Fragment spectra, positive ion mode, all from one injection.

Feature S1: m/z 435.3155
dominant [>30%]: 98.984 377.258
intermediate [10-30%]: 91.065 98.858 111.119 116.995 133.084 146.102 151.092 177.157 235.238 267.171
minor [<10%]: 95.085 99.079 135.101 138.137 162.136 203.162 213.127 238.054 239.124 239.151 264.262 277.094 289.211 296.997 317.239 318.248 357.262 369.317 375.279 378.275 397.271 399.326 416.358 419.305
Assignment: Small ions: 135.101 C6H15O3+, 95.085 C7H11+. Formula: undetermined. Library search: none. Observed at 437 s.

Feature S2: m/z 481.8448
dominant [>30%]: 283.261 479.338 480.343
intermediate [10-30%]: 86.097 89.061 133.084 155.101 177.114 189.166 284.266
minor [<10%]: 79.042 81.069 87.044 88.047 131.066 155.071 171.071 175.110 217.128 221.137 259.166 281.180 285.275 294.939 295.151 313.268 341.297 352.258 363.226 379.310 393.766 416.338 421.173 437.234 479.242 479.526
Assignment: Small ions: 155.071 C8H11O3+, 87.044 C4H7O2+, 86.097 C5H12N+. Formula: undetermined. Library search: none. Observed at 437 s.

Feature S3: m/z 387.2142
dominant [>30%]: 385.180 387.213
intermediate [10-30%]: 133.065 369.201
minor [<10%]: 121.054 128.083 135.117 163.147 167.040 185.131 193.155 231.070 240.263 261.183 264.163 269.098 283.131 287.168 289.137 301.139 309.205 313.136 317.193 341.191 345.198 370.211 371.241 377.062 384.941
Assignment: Small ions: 163.147 C12H19+, 135.117 C10H15+. Formula: undetermined. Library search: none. Observed at 358 s.

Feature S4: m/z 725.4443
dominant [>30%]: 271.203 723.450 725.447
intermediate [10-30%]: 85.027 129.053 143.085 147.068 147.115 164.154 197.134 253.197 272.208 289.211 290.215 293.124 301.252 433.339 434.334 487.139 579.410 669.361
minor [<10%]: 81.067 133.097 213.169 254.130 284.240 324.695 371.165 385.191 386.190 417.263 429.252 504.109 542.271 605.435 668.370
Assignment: Tentative composition C39H65O12+. This scan alone may not settle the call. Observed at 338 s.

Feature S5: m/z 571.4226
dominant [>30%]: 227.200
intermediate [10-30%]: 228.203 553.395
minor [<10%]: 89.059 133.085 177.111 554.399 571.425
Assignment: Small ions: 89.059 C4H9O2+. Ranked ion formulas (unconfirmed): C32H59O8+, score 0.18. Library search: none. Observed at 374 s.

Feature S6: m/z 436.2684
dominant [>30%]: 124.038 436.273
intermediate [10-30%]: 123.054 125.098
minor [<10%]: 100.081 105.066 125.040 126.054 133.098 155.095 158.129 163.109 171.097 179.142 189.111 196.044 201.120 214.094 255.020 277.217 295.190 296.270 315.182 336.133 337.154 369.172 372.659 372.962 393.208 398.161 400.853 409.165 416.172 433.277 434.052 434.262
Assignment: Tentative composition C24H38NO6+. This spectrum alone may not be enough to confirm it. Estimated probability 0.65. Observed at 226 s.
Peak formulas, by exact mass: 179.142: C12H19O+ | 189.111: C9H17O4+ | 277.217: C18H29O2+ (C6H9NO4 lost) | 295.190: C17H27O4+ (C7H11NO2 lost) | 436.273: precursor

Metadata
Source: Homo sapiens
Acquired on: maXis
Study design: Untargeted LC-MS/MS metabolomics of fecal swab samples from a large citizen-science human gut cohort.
Material: feces
Extract: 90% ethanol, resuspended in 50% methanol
Clinical group: unhealthy (not otherwise specified)
Project: AmericanGut3K dataset
